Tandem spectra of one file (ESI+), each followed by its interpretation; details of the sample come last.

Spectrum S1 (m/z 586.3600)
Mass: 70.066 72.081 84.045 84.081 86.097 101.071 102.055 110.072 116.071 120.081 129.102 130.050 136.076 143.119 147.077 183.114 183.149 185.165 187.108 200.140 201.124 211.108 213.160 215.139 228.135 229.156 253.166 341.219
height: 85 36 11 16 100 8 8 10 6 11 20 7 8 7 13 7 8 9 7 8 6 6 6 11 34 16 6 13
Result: C31H48N5O6+; most likely C31H47N5O6 as [M+H]+. No structure assigned. tR 2.7 min.
Peak assignments: m/z 341.219 C16H29N4O4+ | m/z 253.166 C12H21N4O2+ | m/z 229.156 C11H21N2O3+ | m/z 228.135 C10H18N3O3+ | m/z 215.139 C10H19N2O3+ | m/z 213.160 C11H21N2O2+ | m/z 211.108 C10H15N2O3+ | m/z 201.124 C9H17N2O3+ | m/z 200.140 C9H18N3O2+ | m/z 187.108 C8H15N2O3+ | m/z 185.165 C10H21N2O+ | m/z 183.149 C10H19N2O+ | m/z 183.114 C9H15N2O2+ | m/z 147.077 C5H11N2O3+ | m/z 143.119 C7H15N2O+ | m/z 136.076 C8H10NO+ | m/z 130.050 C5H8NO3+ | m/z 120.081 C8H10N+ | m/z 116.071 C5H10NO2+ | m/z 110.072 C5H8N3+ | m/z 102.055 C4H8NO2+ | m/z 101.071 C4H9N2O+ | m/z 86.097 C5H12N+ | m/z 84.081 C5H10N+ | m/z 84.045 C4H6NO+ | m/z 72.081 C4H10N+ | m/z 70.066 C4H8N+

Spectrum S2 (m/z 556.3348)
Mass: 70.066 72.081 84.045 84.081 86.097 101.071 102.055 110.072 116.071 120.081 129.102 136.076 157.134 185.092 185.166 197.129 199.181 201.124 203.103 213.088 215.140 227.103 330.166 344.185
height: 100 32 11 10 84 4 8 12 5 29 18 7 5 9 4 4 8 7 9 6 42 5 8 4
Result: Ion formula probably C26H46N5O8+. tR 2.8 min.
Peak assignments: m/z 330.166 C14H24N3O6+ | m/z 227.103 C10H15N2O4+ | m/z 215.140 C10H19N2O3+ | m/z 213.088 C9H13N2O4+ | m/z 203.103 C8H15N2O4+ | m/z 201.124 C9H17N2O3+ | m/z 199.181 C11H23N2O+ | m/z 197.129 C10H17N2O2+ | m/z 185.166 C10H21N2O+ | m/z 185.092 C8H13N2O3+ | m/z 157.134 C8H17N2O+ | m/z 136.076 C8H10NO+ | m/z 120.081 C8H10N+ | m/z 116.071 C5H10NO2+ | m/z 110.072 C5H8N3+ | m/z 102.055 C4H8NO2+ | m/z 101.071 C4H9N2O+ | m/z 86.097 C5H12N+ | m/z 84.081 C5H10N+ | m/z 84.045 C4H6NO+ | m/z 72.081 C4H10N+ | m/z 70.066 C4H8N+

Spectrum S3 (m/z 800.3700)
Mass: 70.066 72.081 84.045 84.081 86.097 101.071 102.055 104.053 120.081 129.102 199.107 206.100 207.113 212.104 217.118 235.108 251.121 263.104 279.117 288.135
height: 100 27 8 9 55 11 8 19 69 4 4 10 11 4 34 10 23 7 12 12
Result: Ion formula probably C38H54N7O10S+. Likely class: Polypeptides. tR 3.3 min.
Peak assignments: m/z 251.121 C13H19N2OS+ | m/z 235.108 C12H15N2O3+ | m/z 217.118 C9H17N2O4+ | m/z 212.104 C9H14N3O3+ | m/z 207.113 C11H15N2O2+ | m/z 199.107 C9H15N2O3+ | m/z 120.081 C8H10N+ | m/z 104.053 C4H10NS+ | m/z 102.055 C4H8NO2+ | m/z 101.071 C4H9N2O+ | m/z 86.097 C5H12N+ | m/z 84.081 C5H10N+ | m/z 84.045 C4H6NO+ | m/z 72.081 C4H10N+ | m/z 70.066 C4H8N+

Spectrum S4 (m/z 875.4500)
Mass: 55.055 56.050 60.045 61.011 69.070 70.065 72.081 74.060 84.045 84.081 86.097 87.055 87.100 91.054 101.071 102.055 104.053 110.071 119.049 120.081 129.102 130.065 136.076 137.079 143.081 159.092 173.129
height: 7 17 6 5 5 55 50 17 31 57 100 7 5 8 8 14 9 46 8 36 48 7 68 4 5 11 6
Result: By mass alone: 173.129 C8H17N2O2+, 159.092 C10H11N2+, 136.076 C8H10NO+, 130.065 C9H8N+, 120.081 C8H10N+, 110.071 C5H8N3+, 102.055 C4H8NO2+, 101.071 C4H9N2O+, 91.054 C7H7+, 87.055 C3H7N2O+, 86.097 C5H12N+, 84.081 C5H10N+, 84.045 C4H6NO+, 74.060 C3H8NO+, 72.081 C4H10N+, 70.065 C4H8N+, 69.070 C5H9+, 60.045 C2H6NO+, 56.050 C3H6N+, 55.055 C4H7+. Possible markers: 136.076 (tyrosine immonium), 120.081 (phenylalanine immonium), 110.071 (histidine immonium). tR 4.5 min.

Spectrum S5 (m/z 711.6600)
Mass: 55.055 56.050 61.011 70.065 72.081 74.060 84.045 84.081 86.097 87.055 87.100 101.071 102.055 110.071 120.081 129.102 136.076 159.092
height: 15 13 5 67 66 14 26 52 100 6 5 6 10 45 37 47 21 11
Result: Candidate ion formulas, none certain: C43H87N2O5+ (score 0.37, explains 88%). By mass alone: 159.092 C10H11N2+, 136.076 C8H10NO+, 120.081 C8H10N+, 110.071 C5H8N3+, 102.055 C4H8NO2+, 101.071 C4H9N2O+, 87.055 C3H7N2O+, 86.097 C5H12N+, 84.081 C5H10N+, 84.045 C4H6NO+, 74.060 C3H8NO+, 72.081 C4H10N+, 70.065 C4H8N+, 56.050 C3H6N+, 55.055 C4H7+. Possible markers: 136.076 (tyrosine immonium), 120.081 (phenylalanine immonium), 110.071 (histidine immonium). tR 4.5 min.

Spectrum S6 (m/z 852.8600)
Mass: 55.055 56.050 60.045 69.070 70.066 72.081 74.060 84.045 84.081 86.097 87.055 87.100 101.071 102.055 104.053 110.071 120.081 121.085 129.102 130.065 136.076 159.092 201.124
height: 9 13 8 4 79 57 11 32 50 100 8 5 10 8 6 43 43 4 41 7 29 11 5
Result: By mass alone: 159.092 C10H11N2+, 136.076 C8H10NO+, 130.065 C9H8N+, 120.081 C8H10N+, 110.071 C5H8N3+, 102.055 C4H8NO2+, 101.071 C4H9N2O+, 87.055 C3H7N2O+, 86.097 C5H12N+, 84.081 C5H10N+, 84.045 C4H6NO+, 74.060 C3H8NO+, 72.081 C4H10N+, 70.066 C4H8N+, 60.045 C2H6NO+, 56.050 C3H6N+, 55.055 C4H7+. Possible markers: 136.076 (tyrosine immonium), 120.081 (phenylalanine immonium), 110.071 (histidine immonium). tR 4.7 min.

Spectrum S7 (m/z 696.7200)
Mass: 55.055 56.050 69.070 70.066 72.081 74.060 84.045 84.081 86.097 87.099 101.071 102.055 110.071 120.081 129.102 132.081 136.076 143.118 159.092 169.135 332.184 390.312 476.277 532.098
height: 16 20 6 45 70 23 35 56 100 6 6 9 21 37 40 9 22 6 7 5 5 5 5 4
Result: Candidate ion formulas, none certain: C45H94NO3+ (score 0.15, explains 75%). By mass alone: 159.092 C10H11N2+, 136.076 C8H10NO+, 132.081 C9H10N+, 120.081 C8H10N+, 110.071 C5H8N3+, 102.055 C4H8NO2+, 101.071 C4H9N2O+, 86.097 C5H12N+, 84.081 C5H10N+, 84.045 C4H6NO+, 74.060 C3H8NO+, 72.081 C4H10N+, 70.066 C4H8N+, 69.070 C5H9+, 56.050 C3H6N+, 55.055 C4H7+. Possible markers: 136.076 (tyrosine immonium), 120.081 (phenylalanine immonium), 110.071 (histidine immonium). tR 5.4 min.

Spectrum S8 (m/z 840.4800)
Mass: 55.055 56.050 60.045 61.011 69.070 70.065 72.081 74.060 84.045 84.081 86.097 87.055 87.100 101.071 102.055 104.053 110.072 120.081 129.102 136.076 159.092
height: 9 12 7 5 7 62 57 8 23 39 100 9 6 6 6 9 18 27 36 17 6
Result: By mass alone: 159.092 C10H11N2+, 136.076 C8H10NO+, 120.081 C8H10N+, 110.072 C5H8N3+, 102.055 C4H8NO2+, 101.071 C4H9N2O+, 87.055 C3H7N2O+, 86.097 C5H12N+, 84.081 C5H10N+, 84.045 C4H6NO+, 74.060 C3H8NO+, 72.081 C4H10N+, 70.065 C4H8N+, 69.070 C5H9+, 60.045 C2H6NO+, 56.050 C3H6N+, 55.055 C4H7+. Possible markers: 136.076 (tyrosine immonium), 120.081 (phenylalanine immonium), 110.072 (histidine immonium). tR 5.5 min.

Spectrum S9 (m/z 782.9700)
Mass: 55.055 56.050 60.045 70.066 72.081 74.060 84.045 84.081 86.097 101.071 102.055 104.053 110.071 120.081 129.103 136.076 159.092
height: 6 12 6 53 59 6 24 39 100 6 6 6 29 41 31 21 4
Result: By mass alone: 136.076 C8H10NO+, 120.081 C8H10N+, 110.071 C5H8N3+, 102.055 C4H8NO2+, 101.071 C4H9N2O+, 86.097 C5H12N+, 84.081 C5H10N+, 84.045 C4H6NO+, 74.060 C3H8NO+, 72.081 C4H10N+, 70.066 C4H8N+, 60.045 C2H6NO+, 56.050 C3H6N+, 55.055 C4H7+. Possible markers: 136.076 (tyrosine immonium), 120.081 (phenylalanine immonium), 110.071 (histidine immonium). tR 5.7 min.

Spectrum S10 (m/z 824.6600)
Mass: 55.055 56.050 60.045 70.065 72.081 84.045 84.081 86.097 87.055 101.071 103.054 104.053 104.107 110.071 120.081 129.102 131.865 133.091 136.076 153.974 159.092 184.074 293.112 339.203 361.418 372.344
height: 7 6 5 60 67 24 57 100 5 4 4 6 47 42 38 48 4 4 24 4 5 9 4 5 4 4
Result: By mass alone: 136.076 C8H10NO+, 120.081 C8H10N+, 110.071 C5H8N3+, 104.107 C5H14NO+, 86.097 C5H12N+, 84.081 C5H10N+, 84.045 C4H6NO+, 72.081 C4H10N+, 70.065 C4H8N+, 56.050 C3H6N+, 55.055 C4H7+. Possible markers: 136.076 (tyrosine immonium), 120.081 (phenylalanine immonium), 110.071 (histidine immonium). tR 5.9 min.

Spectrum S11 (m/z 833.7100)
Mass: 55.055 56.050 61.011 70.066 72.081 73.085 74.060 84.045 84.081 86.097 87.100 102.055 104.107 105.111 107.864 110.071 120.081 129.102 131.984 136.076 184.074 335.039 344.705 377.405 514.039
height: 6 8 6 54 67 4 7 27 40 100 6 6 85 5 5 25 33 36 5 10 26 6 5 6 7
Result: By mass alone: 136.076 C8H10NO+, 120.081 C8H10N+, 110.071 C5H8N3+, 104.107 C5H14NO+, 102.055 C4H8NO2+, 86.097 C5H12N+, 84.081 C5H10N+, 84.045 C4H6NO+, 74.060 C3H8NO+, 72.081 C4H10N+, 70.066 C4H8N+, 56.050 C3H6N+, 55.055 C4H7+. Possible markers: 120.081 (phenylalanine immonium), 110.071 (histidine immonium), 104.107 (choline). tR 6.0 min.

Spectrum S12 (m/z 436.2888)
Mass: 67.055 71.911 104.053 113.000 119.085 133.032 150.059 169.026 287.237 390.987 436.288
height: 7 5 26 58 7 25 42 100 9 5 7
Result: The ion is C25H42NO3S+. Some main peaks are unassigned, so the spectrum may be mixed. tR 7.5 min.

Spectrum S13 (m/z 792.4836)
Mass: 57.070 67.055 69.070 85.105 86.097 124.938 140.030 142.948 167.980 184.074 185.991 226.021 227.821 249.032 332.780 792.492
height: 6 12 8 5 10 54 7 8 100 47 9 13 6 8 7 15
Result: By mass alone: 86.097 C5H12N+, 69.070 C5H9+, 67.055 C5H7+, 57.070 C4H9+. tR 8.9 min.

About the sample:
Organism: Mus musculus
Acquired on: Q Exactive
Sample: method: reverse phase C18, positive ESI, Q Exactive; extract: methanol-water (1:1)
Title: ABX 3D Mouse Plates 1-16
MassIVE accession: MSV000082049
